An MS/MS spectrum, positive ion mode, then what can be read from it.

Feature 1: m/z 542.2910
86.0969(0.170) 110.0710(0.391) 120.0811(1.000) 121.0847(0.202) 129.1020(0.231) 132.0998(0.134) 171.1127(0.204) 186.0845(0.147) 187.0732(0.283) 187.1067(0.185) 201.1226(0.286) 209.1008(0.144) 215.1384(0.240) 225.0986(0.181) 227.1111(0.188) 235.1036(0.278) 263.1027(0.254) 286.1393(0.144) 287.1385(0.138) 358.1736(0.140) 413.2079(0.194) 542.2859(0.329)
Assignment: Fragments with one fitting formula: 171.1127 C8H15N2O2+, 129.1020 C6H13N2O+, 120.0811 C8H10N+, 110.0710 C5H8N3+, 86.0969 C5H12N+. Often a marker: 120.0811 (phenylalanine immonium), 110.0710 (histidine immonium), 86.0969 (leucine or isoleucine immonium); isomers are possible. RT = 3.1 min

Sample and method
Species: Homo sapiens
Acquired on: maXis
Study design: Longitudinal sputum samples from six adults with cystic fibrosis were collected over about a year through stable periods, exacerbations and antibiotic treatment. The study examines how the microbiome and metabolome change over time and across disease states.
Sample: material: sputum; extract: ethyl acetate and methanol; clinical group: cystic fibrosis; method: Bruker maXis Impact II, C18 reversed-phase LC-MS/MS
Study: Longitudinal CF Sputum Samples
Repository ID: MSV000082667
